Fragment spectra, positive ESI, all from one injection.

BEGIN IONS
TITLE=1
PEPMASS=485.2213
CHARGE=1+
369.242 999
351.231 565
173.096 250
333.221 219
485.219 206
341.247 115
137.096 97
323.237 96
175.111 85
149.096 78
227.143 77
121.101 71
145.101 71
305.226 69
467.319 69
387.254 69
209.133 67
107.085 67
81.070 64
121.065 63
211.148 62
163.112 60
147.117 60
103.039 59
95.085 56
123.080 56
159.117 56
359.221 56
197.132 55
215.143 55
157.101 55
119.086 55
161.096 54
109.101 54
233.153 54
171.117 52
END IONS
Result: Low-mass fragments fit 171.117 C13H15+, 163.112 C11H15O+, 159.117 C12H15+, 157.101 C12H13+, 149.096 C10H13O+, 147.117 C11H15+, 145.101 C11H13+, 137.096 C9H13O+, 123.080 C8H11O+, 121.101 C9H13+, 121.065 C8H9O+, 119.086 C9H11+, 109.101 C8H13+, 107.085 C8H11+, 103.039 C4H7O3+, 95.085 C7H11+, 81.070 C6H9+. Ranked ion formulas (unconfirmed): C25H33N4O4S+, score 0.24. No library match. Retention 9.9 min.

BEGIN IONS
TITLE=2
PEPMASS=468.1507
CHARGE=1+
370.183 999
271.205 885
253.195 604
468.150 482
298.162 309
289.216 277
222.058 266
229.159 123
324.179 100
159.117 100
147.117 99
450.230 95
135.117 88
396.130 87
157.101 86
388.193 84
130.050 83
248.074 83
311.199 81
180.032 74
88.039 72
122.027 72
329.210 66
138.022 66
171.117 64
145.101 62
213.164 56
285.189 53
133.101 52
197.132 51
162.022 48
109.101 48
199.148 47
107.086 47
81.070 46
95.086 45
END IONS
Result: Low-mass fragments fit 171.117 C13H15+, 159.117 C12H15+, 157.101 C12H13+, 147.117 C11H15+, 145.101 C11H13+, 135.117 C10H15+, 133.101 C10H13+, 130.050 C5H8NO3+, 88.039 C3H6NO2+. Ranked ion formulas (unconfirmed): C22H30NO6S2+, score 0.12. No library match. Retention 9.9 min.

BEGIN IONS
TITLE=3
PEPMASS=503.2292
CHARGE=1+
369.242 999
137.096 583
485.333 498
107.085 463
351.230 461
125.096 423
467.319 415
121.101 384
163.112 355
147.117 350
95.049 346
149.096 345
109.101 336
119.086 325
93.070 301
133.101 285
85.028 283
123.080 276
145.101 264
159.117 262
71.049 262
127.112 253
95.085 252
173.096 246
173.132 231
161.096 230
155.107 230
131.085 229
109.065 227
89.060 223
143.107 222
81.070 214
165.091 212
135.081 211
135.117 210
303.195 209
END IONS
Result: Low-mass fragments fit 173.132 C13H17+, 165.091 C10H13O2+, 163.112 C11H15O+, 159.117 C12H15+, 155.107 C9H15O2+, 149.096 C10H13O+, 147.117 C11H15+, 145.101 C11H13+, 143.107 C8H15O2+, 137.096 C9H13O+, 135.117 C10H15+, 135.081 C9H11O+, 133.101 C10H13+, 131.085 C10H11+, 127.112 C8H15O+, 125.096 C8H13O+, 123.080 C8H11O+, 121.101 C9H13+, 119.086 C9H11+, 109.101 C8H13+, 109.065 C7H9O+, 107.085 C8H11+, 95.085 C7H11+, 95.049 C6H7O+, 93.070 C7H9+, 89.060 C4H9O2+, 85.028 C4H5O2+, 81.070 C6H9+, 71.049 C4H7O+. Commonly read as 89.060 (polyethylene glycol unit), though other structures fit. No formula scored well. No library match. Retention 10.0 min.

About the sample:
Sample origin: Homo sapiens
Preparation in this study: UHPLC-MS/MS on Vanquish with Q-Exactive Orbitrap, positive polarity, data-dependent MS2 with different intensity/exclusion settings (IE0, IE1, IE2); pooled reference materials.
Run details: method: LC-MS/MS positive, data-dependent MS2 setting IE1; material: meconium
Study: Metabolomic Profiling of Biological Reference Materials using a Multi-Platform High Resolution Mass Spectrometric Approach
